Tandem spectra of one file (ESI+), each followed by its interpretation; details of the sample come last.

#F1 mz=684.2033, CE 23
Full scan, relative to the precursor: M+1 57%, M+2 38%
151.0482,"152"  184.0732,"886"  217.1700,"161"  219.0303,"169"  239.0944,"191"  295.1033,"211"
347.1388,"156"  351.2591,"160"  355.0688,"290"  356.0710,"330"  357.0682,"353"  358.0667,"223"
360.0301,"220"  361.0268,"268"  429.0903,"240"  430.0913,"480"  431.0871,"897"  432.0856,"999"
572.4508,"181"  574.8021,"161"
Reads as siloxane background ion. This scan alone may not settle the call. tR 5.4 min.

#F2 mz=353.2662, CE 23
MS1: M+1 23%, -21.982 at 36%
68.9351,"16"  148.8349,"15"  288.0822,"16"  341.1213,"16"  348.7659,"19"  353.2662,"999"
Reads as siloxane background ion. This scan alone may not settle the call. tR 5.4 min.

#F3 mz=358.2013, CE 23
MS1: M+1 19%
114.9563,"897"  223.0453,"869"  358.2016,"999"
The ion is C21H28NO4+. This scan alone may not settle the call. tR 5.3 min.

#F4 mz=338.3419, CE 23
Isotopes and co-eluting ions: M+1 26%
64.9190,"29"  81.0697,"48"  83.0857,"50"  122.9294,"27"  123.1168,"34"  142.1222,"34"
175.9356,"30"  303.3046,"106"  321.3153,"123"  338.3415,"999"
A weak lead: FA 22:1 amide, C22H43NO, [M+H]+. tR 5.4 min.
Annotated peaks: 338.3415 C22H44NO+ precursor; 321.3153 C22H41O+; 303.3046 C22H39+; 142.1222 C8H16NO+; 123.1168 C9H15+; 83.0857 C6H11+; 81.0697 C6H9+

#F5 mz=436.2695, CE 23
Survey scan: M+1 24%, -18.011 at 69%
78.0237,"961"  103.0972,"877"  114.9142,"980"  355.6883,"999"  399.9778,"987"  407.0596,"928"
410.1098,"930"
Tentative composition C24H38NO6+. This scan alone may not settle the call. tR 5.3 min.

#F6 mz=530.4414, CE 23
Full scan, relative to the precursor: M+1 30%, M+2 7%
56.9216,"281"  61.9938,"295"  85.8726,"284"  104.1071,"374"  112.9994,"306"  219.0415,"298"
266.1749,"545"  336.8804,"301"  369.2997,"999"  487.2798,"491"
Tentative composition C30H60NO6+. tR 5.3 min.

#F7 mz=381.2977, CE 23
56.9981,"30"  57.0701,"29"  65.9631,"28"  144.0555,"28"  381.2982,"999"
Tentative composition C21H42NaO4+. Another ion of the same compound would help confirm this. The spectrum may be mixed. tR 5.3 min.
Annotated peaks: 381.2982 C21H42NaO4+ precursor; 57.0701 C4H9+; 56.9981 C2HO2+

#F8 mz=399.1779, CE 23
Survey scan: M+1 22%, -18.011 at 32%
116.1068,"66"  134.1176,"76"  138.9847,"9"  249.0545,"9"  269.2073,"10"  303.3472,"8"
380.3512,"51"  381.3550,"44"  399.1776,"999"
No confident match or formula. tR 5.4 min.

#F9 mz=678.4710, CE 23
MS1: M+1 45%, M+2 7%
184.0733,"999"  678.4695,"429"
Tentative composition C35H69NO9P+. This scan alone may not settle the call. tR 5.4 min.
Annotated peaks: 678.4695 C35H69NO9P+ precursor; 184.0733 C5H15NO4P+

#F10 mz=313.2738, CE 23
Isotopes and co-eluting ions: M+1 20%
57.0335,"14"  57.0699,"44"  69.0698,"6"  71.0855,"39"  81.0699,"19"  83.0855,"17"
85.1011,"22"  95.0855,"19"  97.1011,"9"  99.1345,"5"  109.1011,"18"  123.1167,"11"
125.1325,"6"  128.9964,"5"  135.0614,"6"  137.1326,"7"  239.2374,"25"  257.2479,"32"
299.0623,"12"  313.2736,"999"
Likely the lipid MG 16:0 (C19H38O4, [M+H-H2O]+). tR 5.3 min.
Annotated peaks: 313.2736 C19H37O3+ precursor; 257.2479 C16H33O2+; 239.2374 C16H31O+; 137.1326 C10H17+; 125.1325 C9H17+; 123.1167 C9H15+; 109.1011 C8H13+; 97.1011 C7H13+; 95.0855 C7H11+; 85.1011 C6H13+; 83.0855 C6H11+; 81.0699 C6H9+; 71.0855 C5H11+; 69.0698 C5H9+; 57.0699 C4H9+; 57.0335 C3H5O+

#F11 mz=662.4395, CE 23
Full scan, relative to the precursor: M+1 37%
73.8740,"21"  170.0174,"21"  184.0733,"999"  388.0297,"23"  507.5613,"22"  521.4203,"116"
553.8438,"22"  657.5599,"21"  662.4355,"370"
Tentative composition C34H65NO9P+. tR 5.3 min.
Annotated peaks: 662.4355 C34H65NO9P+ precursor; 521.4203 C32H57O5+; 184.0733 C5H15NO4P+

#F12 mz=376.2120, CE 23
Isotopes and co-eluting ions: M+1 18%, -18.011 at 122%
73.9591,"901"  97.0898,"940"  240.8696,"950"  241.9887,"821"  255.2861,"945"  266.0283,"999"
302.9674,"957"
Tentative composition C21H30NO5+. Another ion of the same compound would help confirm this. Some main peaks are unassigned, so the spectrum may be mixed. tR 5.4 min.

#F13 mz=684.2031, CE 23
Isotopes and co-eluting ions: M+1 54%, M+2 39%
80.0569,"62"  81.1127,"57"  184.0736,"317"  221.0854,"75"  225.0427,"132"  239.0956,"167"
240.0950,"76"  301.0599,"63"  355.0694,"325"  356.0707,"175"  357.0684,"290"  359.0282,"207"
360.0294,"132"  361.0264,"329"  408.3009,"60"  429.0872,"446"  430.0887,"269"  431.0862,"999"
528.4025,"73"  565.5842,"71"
Reads as siloxane background ion. This scan alone may not settle the call. tR 5.3 min.

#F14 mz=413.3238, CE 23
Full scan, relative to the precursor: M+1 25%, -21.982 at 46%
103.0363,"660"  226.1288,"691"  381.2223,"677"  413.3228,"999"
Tentative composition C22H46NaO5+. Another ion of the same compound would help confirm this. tR 5.3 min.

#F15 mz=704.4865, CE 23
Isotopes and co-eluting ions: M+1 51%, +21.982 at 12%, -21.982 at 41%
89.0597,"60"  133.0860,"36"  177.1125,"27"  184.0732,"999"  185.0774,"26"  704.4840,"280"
Tentative composition C37H71NO9P+. This scan alone may not settle the call. tR 5.4 min.
Annotated peaks: 704.4840 C37H71NO9P+ precursor; 184.0732 C5H15NO4P+

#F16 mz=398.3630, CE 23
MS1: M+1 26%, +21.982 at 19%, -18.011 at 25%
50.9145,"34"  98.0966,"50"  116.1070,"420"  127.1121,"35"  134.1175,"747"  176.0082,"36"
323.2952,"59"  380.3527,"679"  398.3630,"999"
A weak lead: FA 18:1 amide of diisopropanolamine, C24H47NO3, [M+H]+. tR 5.4 min.
Annotated peaks: 398.3630 C24H48NO3+ precursor; 380.3527 C24H46NO2+; 323.2952 C21H39O2+; 134.1175 C6H16NO2+; 127.1121 C8H15O+; 116.1070 C6H14NO+; 98.0966 C6H12N+

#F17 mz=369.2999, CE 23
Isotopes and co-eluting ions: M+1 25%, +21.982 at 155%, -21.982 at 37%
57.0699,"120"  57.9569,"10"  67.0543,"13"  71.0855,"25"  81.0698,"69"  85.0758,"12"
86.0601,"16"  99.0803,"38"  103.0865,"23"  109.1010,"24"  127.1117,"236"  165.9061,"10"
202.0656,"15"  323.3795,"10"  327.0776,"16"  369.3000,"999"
Tentative composition C22H41O4+. tR 5.3 min.
Annotated peaks: 369.3000 C22H41O4+ precursor; 127.1117 C8H15O+; 109.1010 C8H13+; 99.0803 C6H11O+; 81.0698 C6H9+; 71.0855 C5H11+; 67.0543 C5H7+; 57.0699 C4H9+

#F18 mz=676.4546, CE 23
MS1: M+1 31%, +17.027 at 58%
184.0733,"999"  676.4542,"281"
Tentative composition C35H67NO9P+. Class: Glycerophospholipids. tR 5.3 min.
Annotated peaks: 676.4542 C35H67NO9P+ precursor; 184.0733 C5H15NO4P+

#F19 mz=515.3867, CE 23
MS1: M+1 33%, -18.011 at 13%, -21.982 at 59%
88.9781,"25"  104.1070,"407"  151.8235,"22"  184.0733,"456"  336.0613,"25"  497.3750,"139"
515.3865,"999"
Mass differences fit H2O to 497.3750. tR 5.4 min.

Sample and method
Organism: Homo sapiens
Mass spectrometer: Thermo Orbitrap Exploris 240
Preparation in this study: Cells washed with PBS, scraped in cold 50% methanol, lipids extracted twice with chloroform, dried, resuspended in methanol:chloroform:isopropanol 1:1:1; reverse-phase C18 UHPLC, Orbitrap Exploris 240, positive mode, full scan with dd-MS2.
Sample metadata: material: cultured fibroblast cells; strain: HFF-hTERT fibroblasts; treatment: mock infection; time: 24 hours post infection
Project: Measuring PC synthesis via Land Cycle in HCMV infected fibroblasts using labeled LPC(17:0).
